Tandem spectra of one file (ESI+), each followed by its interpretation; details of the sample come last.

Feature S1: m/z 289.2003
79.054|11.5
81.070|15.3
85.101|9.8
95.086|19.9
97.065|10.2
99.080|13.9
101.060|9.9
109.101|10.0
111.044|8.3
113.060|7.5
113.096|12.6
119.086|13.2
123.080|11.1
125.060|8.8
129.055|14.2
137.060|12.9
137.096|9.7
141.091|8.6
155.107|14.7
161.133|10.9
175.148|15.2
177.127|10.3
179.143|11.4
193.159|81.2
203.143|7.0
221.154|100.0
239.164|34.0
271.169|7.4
Fragments with one fitting formula: 161.133 C12H17+, 155.107 C9H15O2+, 141.091 C8H13O2+, 129.055 C6H9O3+, 119.086 C9H11+, 113.096 C7H13O+, 113.060 C6H9O2+, 109.101 C8H13+, 101.060 C5H9O2+, 99.080 C6H11O+, 97.065 C6H9O+, 95.086 C7H11+, 85.101 C6H13+, 81.070 C6H9+, 79.054 C6H7+. Observed at 7.2 min.

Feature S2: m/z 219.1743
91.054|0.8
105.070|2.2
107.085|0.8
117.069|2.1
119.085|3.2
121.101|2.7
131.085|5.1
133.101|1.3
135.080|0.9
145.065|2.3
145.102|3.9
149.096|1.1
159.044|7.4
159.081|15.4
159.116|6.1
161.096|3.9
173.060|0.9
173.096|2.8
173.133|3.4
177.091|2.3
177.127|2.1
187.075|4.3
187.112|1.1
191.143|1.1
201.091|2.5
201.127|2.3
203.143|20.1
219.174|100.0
Fragments with one fitting formula: 173.133 C13H17+, 159.116 C12H15+, 149.096 C10H13O+, 145.102 C11H13+, 133.101 C10H13+, 131.085 C10H11+, 121.101 C9H13+, 119.085 C9H11+, 117.069 C9H9+, 105.070 C8H9+. Observed at 7.3 min.

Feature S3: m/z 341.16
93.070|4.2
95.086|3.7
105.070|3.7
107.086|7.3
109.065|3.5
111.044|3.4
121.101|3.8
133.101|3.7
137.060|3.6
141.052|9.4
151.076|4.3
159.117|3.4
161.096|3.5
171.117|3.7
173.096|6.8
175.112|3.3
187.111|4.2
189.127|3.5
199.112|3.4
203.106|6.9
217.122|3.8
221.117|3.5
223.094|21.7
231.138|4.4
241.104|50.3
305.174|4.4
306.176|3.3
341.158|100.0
Fragments with one fitting formula: 171.117 C13H15+, 159.117 C12H15+, 151.076 C9H11O2+, 133.101 C10H13+, 121.101 C9H13+, 111.044 C6H7O2+, 109.065 C7H9O+, 107.086 C8H11+, 105.070 C8H9+, 95.086 C7H11+, 93.070 C7H9+. Observed at 7.4 min.

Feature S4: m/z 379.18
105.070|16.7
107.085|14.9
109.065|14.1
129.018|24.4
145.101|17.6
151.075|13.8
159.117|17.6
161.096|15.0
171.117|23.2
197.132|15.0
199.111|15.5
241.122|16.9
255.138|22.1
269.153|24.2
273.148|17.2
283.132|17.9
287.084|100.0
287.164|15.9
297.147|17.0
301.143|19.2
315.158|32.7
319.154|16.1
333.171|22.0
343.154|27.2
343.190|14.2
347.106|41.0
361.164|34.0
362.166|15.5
Fragments with one fitting formula: 171.117 C13H15+, 159.117 C12H15+, 151.075 C9H11O2+, 145.101 C11H13+, 129.018 C5H5O4+, 109.065 C7H9O+, 107.085 C8H11+, 105.070 C8H9+. Observed at 7.2 min.

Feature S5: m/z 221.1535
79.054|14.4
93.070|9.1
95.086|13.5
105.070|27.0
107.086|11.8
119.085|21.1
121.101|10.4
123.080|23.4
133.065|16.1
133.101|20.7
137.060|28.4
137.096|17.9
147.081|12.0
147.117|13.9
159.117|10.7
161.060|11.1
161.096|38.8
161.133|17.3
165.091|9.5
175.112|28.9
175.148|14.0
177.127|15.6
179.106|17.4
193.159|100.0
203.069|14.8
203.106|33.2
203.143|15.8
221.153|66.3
Fragments with one fitting formula: 165.091 C10H13O2+, 161.133 C12H17+, 159.117 C12H15+, 147.117 C11H15+, 137.096 C9H13O+, 133.101 C10H13+, 123.080 C8H11O+, 121.101 C9H13+, 119.085 C9H11+, 107.086 C8H11+, 105.070 C8H9+, 95.086 C7H11+, 93.070 C7H9+, 79.054 C6H7+. Observed at 7.2 min.

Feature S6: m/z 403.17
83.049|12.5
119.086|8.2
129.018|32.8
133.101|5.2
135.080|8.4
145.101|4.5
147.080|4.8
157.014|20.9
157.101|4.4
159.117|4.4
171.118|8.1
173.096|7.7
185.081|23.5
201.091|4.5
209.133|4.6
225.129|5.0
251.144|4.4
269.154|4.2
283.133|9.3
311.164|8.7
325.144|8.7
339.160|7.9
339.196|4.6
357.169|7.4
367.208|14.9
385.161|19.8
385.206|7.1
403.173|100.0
Fragments with one fitting formula: 157.101 C12H13+, 145.101 C11H13+, 135.080 C9H11O+, 133.101 C10H13+, 129.018 C5H5O4+, 119.086 C9H11+, 83.049 C5H7O+. Observed at 7.2 min.

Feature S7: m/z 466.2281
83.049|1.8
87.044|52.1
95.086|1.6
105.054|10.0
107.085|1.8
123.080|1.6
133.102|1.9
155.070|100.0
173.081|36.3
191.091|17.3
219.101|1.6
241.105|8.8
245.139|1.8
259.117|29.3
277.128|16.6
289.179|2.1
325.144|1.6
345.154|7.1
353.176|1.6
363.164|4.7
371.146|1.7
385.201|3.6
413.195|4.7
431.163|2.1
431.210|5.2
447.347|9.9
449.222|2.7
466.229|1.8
Fragments with one fitting formula: 173.081 C8H13O4+, 155.070 C8H11O3+, 105.054 C4H9O3+, 87.044 C4H7O2+. Observed at 7.3 min.

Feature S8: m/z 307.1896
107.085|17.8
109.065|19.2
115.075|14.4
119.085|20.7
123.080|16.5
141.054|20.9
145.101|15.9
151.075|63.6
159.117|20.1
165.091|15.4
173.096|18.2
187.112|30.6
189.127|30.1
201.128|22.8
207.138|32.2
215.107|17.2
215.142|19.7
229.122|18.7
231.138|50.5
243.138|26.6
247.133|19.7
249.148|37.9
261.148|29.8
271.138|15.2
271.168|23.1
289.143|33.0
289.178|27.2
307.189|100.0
Fragments with one fitting formula: 165.091 C10H13O2+, 159.117 C12H15+, 145.101 C11H13+, 141.054 C7H9O3+, 123.080 C8H11O+, 119.085 C9H11+, 115.075 C6H11O2+, 109.065 C7H9O+, 107.085 C8H11+. Observed at 7.1 min.

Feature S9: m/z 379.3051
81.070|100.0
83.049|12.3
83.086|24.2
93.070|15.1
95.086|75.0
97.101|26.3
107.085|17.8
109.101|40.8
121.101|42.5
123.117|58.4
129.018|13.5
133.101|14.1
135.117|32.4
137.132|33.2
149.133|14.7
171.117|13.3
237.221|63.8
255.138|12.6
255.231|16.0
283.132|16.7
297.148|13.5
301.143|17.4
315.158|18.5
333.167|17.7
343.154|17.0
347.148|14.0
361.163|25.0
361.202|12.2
Fragments with one fitting formula: 171.117 C13H15+, 149.133 C11H17+, 137.132 C10H17+, 135.117 C10H15+, 133.101 C10H13+, 129.018 C5H5O4+, 123.117 C9H15+, 121.101 C9H13+, 109.101 C8H13+, 107.085 C8H11+, 97.101 C7H13+, 95.086 C7H11+, 93.070 C7H9+, 83.086 C6H11+, 83.049 C5H7O+, 81.070 C6H9+. Observed at 7.3 min.

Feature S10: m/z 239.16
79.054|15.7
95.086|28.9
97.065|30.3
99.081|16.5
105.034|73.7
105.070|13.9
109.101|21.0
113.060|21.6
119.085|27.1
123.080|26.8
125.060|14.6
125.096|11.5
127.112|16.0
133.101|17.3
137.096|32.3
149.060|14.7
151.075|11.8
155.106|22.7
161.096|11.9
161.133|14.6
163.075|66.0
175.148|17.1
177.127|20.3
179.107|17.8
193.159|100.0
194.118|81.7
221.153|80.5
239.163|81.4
Fragments with one fitting formula: 127.112 C8H15O+, 99.081 C6H11O+. Observed at 7.2 min.

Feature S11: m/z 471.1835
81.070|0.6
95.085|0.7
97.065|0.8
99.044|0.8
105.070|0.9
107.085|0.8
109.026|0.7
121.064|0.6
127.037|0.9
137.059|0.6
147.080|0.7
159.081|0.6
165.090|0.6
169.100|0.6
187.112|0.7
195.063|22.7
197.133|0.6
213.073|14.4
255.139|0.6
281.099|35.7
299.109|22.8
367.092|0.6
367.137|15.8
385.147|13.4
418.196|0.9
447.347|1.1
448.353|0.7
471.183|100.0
Not annotated. Observed at 7.3 min.

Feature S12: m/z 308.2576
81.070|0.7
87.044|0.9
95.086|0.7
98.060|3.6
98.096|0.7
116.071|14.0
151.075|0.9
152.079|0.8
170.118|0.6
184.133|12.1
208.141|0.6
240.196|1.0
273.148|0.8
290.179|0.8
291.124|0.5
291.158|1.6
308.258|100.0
Fragments with one fitting formula: 116.071 C5H10NO2+, 98.096 C6H12N+, 98.060 C5H8NO+, 95.086 C7H11+, 87.044 C4H7O2+, 81.070 C6H9+. Observed at 7.2 min.

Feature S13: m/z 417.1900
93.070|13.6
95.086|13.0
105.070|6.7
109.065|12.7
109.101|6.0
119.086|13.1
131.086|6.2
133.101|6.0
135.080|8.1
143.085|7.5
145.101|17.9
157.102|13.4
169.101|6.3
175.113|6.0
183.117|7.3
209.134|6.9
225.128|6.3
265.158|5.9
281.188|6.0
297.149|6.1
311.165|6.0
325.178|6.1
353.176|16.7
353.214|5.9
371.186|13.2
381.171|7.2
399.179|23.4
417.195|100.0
Fragments with one fitting formula: 169.101 C13H13+, 157.102 C12H13+, 145.101 C11H13+, 143.085 C11H11+, 135.080 C9H11O+, 133.101 C10H13+, 131.086 C10H11+, 119.086 C9H11+, 109.101 C8H13+, 109.065 C7H9O+, 105.070 C8H9+, 95.086 C7H11+, 93.070 C7H9+. Observed at 7.1 min.

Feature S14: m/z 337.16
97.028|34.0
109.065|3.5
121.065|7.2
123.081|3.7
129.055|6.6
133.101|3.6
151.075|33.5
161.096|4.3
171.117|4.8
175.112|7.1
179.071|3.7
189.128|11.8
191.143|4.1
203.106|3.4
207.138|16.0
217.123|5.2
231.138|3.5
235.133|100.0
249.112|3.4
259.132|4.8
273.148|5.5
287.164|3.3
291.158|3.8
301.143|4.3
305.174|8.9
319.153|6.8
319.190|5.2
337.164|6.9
Fragments with one fitting formula: 151.075 C9H11O2+, 129.055 C6H9O3+, 121.065 C8H9O+, 97.028 C5H5O2+. Observed at 7.2 min.

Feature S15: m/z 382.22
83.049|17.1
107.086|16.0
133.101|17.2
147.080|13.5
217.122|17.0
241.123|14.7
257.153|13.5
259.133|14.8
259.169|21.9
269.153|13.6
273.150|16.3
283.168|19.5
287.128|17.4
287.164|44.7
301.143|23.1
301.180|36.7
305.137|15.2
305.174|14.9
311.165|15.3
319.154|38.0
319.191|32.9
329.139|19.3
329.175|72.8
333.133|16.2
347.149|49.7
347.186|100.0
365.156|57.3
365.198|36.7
Fragments with one fitting formula: 133.101 C10H13+, 107.086 C8H11+, 83.049 C5H7O+. Observed at 7.2 min.

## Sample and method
Source given for the study: environmental samples
Acquired on: Q Exactive
Preparation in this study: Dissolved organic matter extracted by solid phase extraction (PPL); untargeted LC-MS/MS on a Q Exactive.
Setting: coral reef incubation experiment
Extract: solid phase extraction PPL
Material: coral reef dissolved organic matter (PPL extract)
Study: Coral reef DOM - REACTOME Hawaii 2017
Tags: Coral, Incubation, Marine DOM
